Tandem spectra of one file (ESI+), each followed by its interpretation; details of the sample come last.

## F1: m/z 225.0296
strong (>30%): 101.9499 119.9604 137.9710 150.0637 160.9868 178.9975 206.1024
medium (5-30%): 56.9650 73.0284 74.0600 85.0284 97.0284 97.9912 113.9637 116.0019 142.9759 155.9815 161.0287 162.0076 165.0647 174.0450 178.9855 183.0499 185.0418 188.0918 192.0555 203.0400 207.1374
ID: Small ions: 97.0284 C5H5O2+, 85.0284 C4H5O2+, 74.0600 C3H8NO+, 73.0284 C3H5O2+. tR 0.3 min.

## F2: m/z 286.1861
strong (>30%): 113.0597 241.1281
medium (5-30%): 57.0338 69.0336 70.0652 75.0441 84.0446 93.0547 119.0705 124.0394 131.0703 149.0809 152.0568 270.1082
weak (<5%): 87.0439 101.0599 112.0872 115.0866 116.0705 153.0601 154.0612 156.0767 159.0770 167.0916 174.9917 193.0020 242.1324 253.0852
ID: Precursor loses C2H7N to 241.1281. Small ions: 93.0547 C3H9O3+, 84.0446 C4H6NO+, 75.0441 C3H7O2+, 70.0652 C4H8N+, 69.0336 C4H5O+, 57.0338 C3H5O+. tR 0.4 min.

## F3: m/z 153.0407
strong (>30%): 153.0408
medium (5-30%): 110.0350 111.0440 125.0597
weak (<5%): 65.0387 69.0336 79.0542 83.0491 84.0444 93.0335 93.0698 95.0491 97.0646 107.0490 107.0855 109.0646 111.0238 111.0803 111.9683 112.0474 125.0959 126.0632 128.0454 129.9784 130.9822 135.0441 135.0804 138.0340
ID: Ion C5H5N4O2+, likely [M+H]+ of C5H4N4O2; structure open. tR 0.4 min.

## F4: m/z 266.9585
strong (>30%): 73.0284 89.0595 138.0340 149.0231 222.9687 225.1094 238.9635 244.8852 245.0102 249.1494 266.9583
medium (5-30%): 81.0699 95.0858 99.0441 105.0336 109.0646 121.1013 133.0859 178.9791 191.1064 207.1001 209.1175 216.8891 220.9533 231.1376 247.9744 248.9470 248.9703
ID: Precursor loses H2O to 248.9470, CO to 238.9635, CO2 to 222.9687, CH2O2 to 220.9533. tR 1.3 min.

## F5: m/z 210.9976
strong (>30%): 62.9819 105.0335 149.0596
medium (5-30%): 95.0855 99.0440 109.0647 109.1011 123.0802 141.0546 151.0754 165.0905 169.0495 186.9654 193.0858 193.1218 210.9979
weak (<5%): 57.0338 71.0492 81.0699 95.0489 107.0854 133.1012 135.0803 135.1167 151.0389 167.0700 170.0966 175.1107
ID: No confident match or formula. tR 1.3 min.

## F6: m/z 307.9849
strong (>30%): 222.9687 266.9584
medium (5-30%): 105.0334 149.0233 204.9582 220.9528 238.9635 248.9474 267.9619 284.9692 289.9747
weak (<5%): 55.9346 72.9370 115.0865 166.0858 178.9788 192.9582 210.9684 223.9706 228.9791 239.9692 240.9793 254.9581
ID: Best ion formula, uncertain: C8H13ClKNO5P+. tR 1.4 min.
Peaks: 105.0334 = C7H5O+; 220.9528 = C5H8ClKO3P+ loss of C3H5NO2; 222.9687 = C5H10ClKO3P+ loss of C3H3NO2; 238.9635 = C5H10ClKO4P+ loss of C3H3NO; 248.9474 = C6H8ClKO4P+ loss of C2H5NO; 266.9584 = C6H10ClKO5P+ loss of C2H3N; 289.9747 = C8H11ClKNO4P+ loss of H2O

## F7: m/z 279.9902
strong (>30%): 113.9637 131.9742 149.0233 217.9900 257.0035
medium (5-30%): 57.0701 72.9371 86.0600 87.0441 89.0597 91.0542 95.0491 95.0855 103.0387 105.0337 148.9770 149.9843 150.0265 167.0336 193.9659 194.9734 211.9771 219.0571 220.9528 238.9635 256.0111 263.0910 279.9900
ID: Small ions: 57.0701 C4H9+. tR 1.4 min.

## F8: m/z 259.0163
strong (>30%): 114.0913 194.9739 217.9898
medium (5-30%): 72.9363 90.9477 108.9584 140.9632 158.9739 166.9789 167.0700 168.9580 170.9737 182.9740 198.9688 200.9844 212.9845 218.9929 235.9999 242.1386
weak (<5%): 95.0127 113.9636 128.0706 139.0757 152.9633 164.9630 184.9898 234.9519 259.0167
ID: Reads as inorganic or metal-containing ion. tR 1.5 min.

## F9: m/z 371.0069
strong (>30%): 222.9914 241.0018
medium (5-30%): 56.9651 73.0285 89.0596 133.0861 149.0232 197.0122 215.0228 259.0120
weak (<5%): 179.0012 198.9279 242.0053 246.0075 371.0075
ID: Reads as metal adduct ion. tR 1.5 min.

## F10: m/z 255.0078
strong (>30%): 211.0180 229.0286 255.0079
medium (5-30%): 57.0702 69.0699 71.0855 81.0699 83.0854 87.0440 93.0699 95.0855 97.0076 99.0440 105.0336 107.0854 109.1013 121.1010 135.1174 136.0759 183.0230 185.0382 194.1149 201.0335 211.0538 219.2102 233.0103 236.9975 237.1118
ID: Best ion formula, uncertain: C10H11N2S3+. The call may need more than this one scan. tR 1.5 min.

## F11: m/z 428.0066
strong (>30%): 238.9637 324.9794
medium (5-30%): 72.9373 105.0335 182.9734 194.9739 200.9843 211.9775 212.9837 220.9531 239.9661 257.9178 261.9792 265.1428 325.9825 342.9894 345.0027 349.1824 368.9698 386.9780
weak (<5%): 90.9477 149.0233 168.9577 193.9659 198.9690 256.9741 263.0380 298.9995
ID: Probably not a sample metabolite as such: iron adduct ion, FeC18H14NO8+. tR 1.5 min.

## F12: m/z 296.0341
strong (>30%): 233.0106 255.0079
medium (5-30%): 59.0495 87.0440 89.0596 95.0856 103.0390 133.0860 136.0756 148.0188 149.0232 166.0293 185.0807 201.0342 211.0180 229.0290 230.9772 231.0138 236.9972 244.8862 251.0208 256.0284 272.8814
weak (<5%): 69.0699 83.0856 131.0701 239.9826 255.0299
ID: Small ions: 103.0390 C4H7O3+, 95.0856 C7H11+, 89.0596 C4H9O2+, 87.0440 C4H7O2+, 59.0495 C3H7O+. Often a marker: 89.0596 (polyethylene glycol unit); isomers are possible. tR 1.5 min.

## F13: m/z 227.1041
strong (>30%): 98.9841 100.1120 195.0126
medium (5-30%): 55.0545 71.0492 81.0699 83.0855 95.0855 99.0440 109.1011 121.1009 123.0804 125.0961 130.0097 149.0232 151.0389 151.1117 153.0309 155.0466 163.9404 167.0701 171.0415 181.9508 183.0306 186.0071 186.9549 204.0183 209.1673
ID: Small ions: 151.1117 C10H15O+, 125.0961 C8H13O+, 123.0804 C8H11O+, 121.1009 C9H13+, 109.1011 C8H13+, 100.1120 C6H14N+, 99.0440 C5H7O2+, 95.0855 C7H11+, 83.0855 C6H11+, 81.0699 C6H9+, 71.0492 C4H7O+, 55.0545 C4H7+. tR 1.6 min.

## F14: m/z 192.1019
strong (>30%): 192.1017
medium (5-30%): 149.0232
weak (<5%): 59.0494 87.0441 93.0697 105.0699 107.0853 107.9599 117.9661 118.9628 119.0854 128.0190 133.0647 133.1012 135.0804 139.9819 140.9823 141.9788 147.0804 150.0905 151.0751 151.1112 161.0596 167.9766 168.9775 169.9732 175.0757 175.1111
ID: Best ion formula, uncertain: C11H14NO2+. tR 2.2 min.

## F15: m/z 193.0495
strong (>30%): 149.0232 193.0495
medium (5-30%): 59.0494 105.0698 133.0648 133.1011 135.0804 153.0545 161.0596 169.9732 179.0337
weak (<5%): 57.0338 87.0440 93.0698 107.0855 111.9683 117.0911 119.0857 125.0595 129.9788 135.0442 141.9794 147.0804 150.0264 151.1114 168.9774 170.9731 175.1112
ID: Best ion formula, uncertain: C10H9O4+. tR 2.3 min.
Peaks: 93.0698 = C7H9+ loss of C3O4; 105.0698 = C8H9+ loss of C2O4; 149.0232 = C8H5O3+ loss of C2H4O; 179.0337 = C9H7O4+ loss of CH2; 193.0495 = precursor

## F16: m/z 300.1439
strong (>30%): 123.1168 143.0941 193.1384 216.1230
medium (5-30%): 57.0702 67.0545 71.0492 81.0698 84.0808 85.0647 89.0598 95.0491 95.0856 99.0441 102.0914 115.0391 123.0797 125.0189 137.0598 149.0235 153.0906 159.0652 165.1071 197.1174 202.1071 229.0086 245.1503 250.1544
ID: Small ions: 159.0652 C7H11O4+, 137.0598 C8H9O2+, 123.1168 C9H15+, 115.0391 C5H7O3+, 102.0914 C5H12NO+, 99.0441 C5H7O2+, 95.0856 C7H11+, 95.0491 C6H7O+, 89.0598 C4H9O2+, 85.0647 C5H9O+, 84.0808 C5H10N+, 81.0698 C6H9+, 71.0492 C4H7O+, 67.0545 C5H7+, 57.0702 C4H9+. tR 2.7 min.

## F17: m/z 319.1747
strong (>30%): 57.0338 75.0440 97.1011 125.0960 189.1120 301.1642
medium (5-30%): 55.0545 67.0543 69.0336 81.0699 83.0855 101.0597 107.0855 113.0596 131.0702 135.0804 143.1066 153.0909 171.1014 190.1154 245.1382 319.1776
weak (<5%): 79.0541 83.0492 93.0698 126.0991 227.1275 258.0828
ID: Best ion formula, uncertain: C15H27O7+. tR 3.3 min.
Peaks: 55.0545 = C4H7+; 57.0338 = C3H5O+; 67.0543 = C5H7+; 69.0336 = C4H5O+; 75.0440 = C3H7O2+; 79.0541 = C6H7+; 81.0699 = C6H9+; 83.0492 = C5H7O+; 83.0855 = C6H11+; 93.0698 = C7H9+; 97.1011 = C7H13+; 101.0597 = C5H9O2+; 107.0855 = C8H11+; 113.0596 = C6H9O2+; 125.0960 = C8H13O+ loss of C7H14O6; 131.0702 = C6H11O3+ loss of C9H16O4; 135.0804 = C9H11O+ loss of C6H16O6; 143.1066 = C8H15O2+ loss of C7H12O5; 153.0909 = C9H13O2+ loss of C6H14O5; 171.1014 = C9H15O3+ loss of C6H12O4; 189.1120 = C9H17O4+ loss of C6H10O3; 227.1275 = C12H19O4+ loss of C3H8O3; 245.1382 = C12H21O5+ loss of C3H6O2; 301.1642 = C15H25O6+ loss of H2O; 319.1776 = precursor

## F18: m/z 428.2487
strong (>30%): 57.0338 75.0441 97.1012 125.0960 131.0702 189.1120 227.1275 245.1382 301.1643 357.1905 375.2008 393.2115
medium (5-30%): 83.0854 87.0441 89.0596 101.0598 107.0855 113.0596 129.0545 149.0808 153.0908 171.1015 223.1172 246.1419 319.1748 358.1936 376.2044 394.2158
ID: Best ion formula, uncertain: C18H38NO10+. This scan alone may not settle the call. tR 3.4 min.
Possible structures for C18H34O10 [M+NH4]+ (probability): O=C(O)CCCCC(=O)OCCOCCOCCOCCOCCOCCO (0.29); other (0.71)
Peaks: 57.0338 = C3H5O+; 75.0441 = C3H7O2+; 83.0854 = C6H11+; 87.0441 = C4H7O2+; 89.0596 = C4H9O2+; 97.1012 = C7H13+; 101.0598 = C5H9O2+; 107.0855 = C8H11+; 113.0596 = C6H9O2+; 125.0960 = C8H13O+; 129.0545 = C6H9O3+; 131.0702 = C6H11O3+; 149.0808 = C6H13O4+; 153.0908 = C9H13O2+; 171.1015 = C9H15O3+; 189.1120 = C9H17O4+; 223.1172 = C9H19O6+; 227.1275 = C12H19O4+; 301.1643 = C15H25O6+ loss of C3H13NO4; 319.1748 = C15H27O7+ loss of C3H11NO3; 357.1905 = C18H29O7+ loss of H9NO3; 375.2008 = C18H31O8+ loss of 2 H2O + NH3; 393.2115 = C18H33O9+ loss of H2O + NH3

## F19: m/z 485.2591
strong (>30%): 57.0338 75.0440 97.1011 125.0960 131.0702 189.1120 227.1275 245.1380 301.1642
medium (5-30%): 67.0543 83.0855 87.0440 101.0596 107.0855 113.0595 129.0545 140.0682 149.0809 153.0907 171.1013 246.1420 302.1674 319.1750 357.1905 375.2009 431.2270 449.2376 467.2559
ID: Best ion formula, uncertain: C21H41O12+. tR 3.4 min.
Possible structures for C21H40O12 [M+H]+ (probability): COCC(OC)C(OC1OC(COC)C(OC)C(OC)C1OC)C(OC)C(OC)C(=O)OC (0.21); COCC1OC(OCC(OC)C(OC)C(OC)C(OC)C(=O)OC)C(OC)C(OC)C1OC (0.12); other (0.67)
Peaks: 57.0338 = C3H5O+; 67.0543 = C5H7+; 75.0440 = C3H7O2+; 83.0855 = C6H11+; 87.0440 = C4H7O2+; 97.1011 = C7H13+; 101.0596 = C5H9O2+; 107.0855 = C8H11+; 113.0595 = C6H9O2+; 125.0960 = C8H13O+; 129.0545 = C6H9O3+; 131.0702 = C6H11O3+; 149.0809 = C6H13O4+; 153.0907 = C9H13O2+; 171.1013 = C9H15O3+; 189.1120 = C9H17O4+; 227.1275 = C12H19O4+; 245.1380 = C12H21O5+; 319.1750 = C15H27O7+ loss of C6H14O5; 357.1905 = C18H29O7+ loss of C3H12O5; 375.2009 = C18H31O8+ loss of C3H10O4; 431.2270 = C21H35O9+ loss of 3 H2O; 449.2376 = C21H37O10+ loss of 2 H2O

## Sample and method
Source given for the study: built environment
Instrument: Q Exactive
Setting: research building
Material: wood surface swab
Extract: 50% ethanol
Method: C18 positive ESI Q Exactive Plus
Surface location: stair_handrail
Study: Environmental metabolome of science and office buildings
Keywords: built environment
